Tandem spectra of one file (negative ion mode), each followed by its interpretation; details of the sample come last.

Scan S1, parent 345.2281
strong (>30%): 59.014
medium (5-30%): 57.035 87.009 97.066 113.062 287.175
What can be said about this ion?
Tentative composition C18H33O6-. The spectrum may be mixed. It comes off at 901 s. CE 30.
Peak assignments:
  97.066 C6H9O-
  87.009 C3H3O3-
  59.014 C2H3O2-
  57.035 C3H5O-

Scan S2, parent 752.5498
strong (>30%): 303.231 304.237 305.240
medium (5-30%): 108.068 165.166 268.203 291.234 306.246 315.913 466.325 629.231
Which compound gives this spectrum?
Composition C43H77NO7P-; not identified further. What was isolated is the M+2 isotope of that ion. It comes off at 884 s. CE 30.

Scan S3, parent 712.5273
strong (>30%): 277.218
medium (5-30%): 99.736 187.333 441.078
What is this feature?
C40H75NO7P-; most likely C40H76NO7P as [M-H]-. No structure assigned. Class: Glycerophospholipids. A better scan would help confirm this. The spectrum may be mixed. It comes off at 823 s. CE 30.
Peak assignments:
  277.218 C18H29O2-

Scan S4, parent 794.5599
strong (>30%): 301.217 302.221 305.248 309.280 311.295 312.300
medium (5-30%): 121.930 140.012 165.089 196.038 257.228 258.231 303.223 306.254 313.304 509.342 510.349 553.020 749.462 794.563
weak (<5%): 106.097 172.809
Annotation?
Tentatively the lipid PE 40:5 (C45H80NO8P, [M-H]-). What was isolated is the M+2 isotope of that ion. It comes off at 897 s. CE 30.

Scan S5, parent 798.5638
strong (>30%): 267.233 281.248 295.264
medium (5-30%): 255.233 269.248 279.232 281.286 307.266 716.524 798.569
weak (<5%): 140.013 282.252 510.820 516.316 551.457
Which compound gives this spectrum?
Tentative composition C44H81NO9P-. This ion alone may not settle the call. It comes off at 835 s. CE 30.
Peak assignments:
  798.569 precursor
  716.524 C39H75NO8P- (C5H6O lost)
  295.264 C19H35O2-
  281.286 C19H37O-
  281.248 C18H33O2-
  269.248 C17H33O2-
  267.233 C17H31O2-
  255.233 C16H31O2-
  140.013 C2H7NO4P-

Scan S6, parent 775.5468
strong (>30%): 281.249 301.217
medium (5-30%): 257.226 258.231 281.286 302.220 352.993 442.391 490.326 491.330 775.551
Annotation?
Tentatively the lipid PE O-40:7 (C45H78NO7P, [M-H]-). What was isolated is the M+1 isotope of that ion. It comes off at 823 s. CE 30.

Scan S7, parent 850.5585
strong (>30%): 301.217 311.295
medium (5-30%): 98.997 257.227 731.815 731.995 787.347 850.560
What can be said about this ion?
C47H81NO10P-; most likely C46H80NO8P as [M+HCOO]-. No structure assigned. It comes off at 746 s. CE 30.
Peak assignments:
  850.560 precursor
  311.295 C20H39O2-
  301.217 C20H29O2-
  257.227 C19H29-

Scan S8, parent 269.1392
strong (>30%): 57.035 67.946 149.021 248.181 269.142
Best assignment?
Tentative composition C14H21O5-. The spectrum may be mixed. It comes off at 793 s. CE 30.

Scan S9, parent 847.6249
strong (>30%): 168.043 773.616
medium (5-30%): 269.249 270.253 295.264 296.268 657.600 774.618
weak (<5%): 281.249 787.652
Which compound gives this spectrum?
Composition C46H89NO10P-; not identified further. What was isolated is the M+1 isotope of that ion. The spectrum may be mixed. It comes off at 898 s. CE 30.

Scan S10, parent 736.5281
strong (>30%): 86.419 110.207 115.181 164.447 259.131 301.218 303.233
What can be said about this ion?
C42H75NO7P-; most likely C42H76NO7P as [M-H]-. No structure assigned. It comes off at 785 s. CE 30.
Peak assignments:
  303.233 C20H31O2-
  301.218 C20H29O2-
  259.131 C9H24O6P-

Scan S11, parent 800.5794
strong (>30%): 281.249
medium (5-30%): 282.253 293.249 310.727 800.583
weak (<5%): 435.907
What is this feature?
C44H83NO9P-; most likely C44H84NO9P as [M-H]-. No structure assigned. Class: Glycerophospholipids. A better scan would help confirm this. It comes off at 865 s. CE 30.
Peak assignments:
  800.583 precursor
  293.249 C19H33O2-
  281.249 C18H33O2-

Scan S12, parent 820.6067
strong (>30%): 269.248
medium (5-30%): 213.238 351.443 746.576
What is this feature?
Probably PC 34:0, C42H84NO8P, as [M+CH3COO]-. It comes off at 884 s. CE 30.
Peak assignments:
  269.248 C17H33O2-

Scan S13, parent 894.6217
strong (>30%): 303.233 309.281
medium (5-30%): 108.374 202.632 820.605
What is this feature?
Tentatively the lipid PC 40:5 (C48H86NO8P, [M+CH3COO]-). It comes off at 814 s. CE 30.
Peak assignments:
  309.281 C20H37O2-
  303.233 C20H31O2-

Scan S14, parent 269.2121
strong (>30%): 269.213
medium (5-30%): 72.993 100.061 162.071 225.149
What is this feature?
Tentative composition C16H29O3-. The spectrum may be mixed. It comes off at 753 s. CE 30.
Peak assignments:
  269.213 precursor
  225.149 C13H21O3- (C3H8 lost)
  72.993 C2HO3- (C14H28 lost)

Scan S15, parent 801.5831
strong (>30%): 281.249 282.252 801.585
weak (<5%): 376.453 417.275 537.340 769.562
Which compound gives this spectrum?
Probably PS O-38:2, C44H84NO9P, as [M-H]-. What was isolated is the M+1 isotope of that ion. It comes off at 859 s. CE 30.

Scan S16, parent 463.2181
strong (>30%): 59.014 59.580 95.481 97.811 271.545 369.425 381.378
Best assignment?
Composition C21H35O11-; not identified further. This ion alone may not settle the call. Some main peaks are unassigned, so the spectrum may be mixed. The spectrum may be mixed. It comes off at 880 s. CE 30.

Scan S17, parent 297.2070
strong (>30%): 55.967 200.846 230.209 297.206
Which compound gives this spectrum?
Composition C17H29O4-; not identified further. This ion alone may not settle the call. The spectrum may be mixed. It comes off at 805 s. CE 30.

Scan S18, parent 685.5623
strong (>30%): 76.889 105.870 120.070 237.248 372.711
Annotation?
Reads as inorganic or metal-containing ion. It comes off at 788 s. CE 30.

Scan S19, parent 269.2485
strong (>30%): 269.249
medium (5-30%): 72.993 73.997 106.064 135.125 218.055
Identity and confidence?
Composition C17H33O2-; not identified further. May be an in-source fragment. The spectrum may be mixed. It comes off at 763 s. CE 30.

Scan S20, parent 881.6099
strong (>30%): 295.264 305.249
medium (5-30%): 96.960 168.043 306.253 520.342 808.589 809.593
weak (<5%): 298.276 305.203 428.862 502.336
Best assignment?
Tentatively the lipid PE 42:5 (C47H84NO8P, [M+CH3COO]-). What was isolated is the M+1 isotope of that ion. It comes off at 796 s. CE 30.

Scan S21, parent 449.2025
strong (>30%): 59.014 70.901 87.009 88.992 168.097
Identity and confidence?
Tentative composition C20H33O11-. This ion alone may not settle the call. The spectrum may be mixed. It comes off at 860 s. CE 30.
Peak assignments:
  87.009 C3H3O3-
  59.014 C2H3O2-

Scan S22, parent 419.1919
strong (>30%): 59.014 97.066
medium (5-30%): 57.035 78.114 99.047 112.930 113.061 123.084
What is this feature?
Tentative composition C19H31O10-. A better scan would help confirm this. The spectrum may be mixed. It comes off at 848 s. CE 30.
Peak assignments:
  113.061 C6H9O2-
  97.066 C6H9O-
  59.014 C2H3O2-
  57.035 C3H5O-

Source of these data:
MS platform: Thermo Orbitrap ID-X Tribrid
Method: negative mode lipidomics, C18
Run type: pooled QC
Sample: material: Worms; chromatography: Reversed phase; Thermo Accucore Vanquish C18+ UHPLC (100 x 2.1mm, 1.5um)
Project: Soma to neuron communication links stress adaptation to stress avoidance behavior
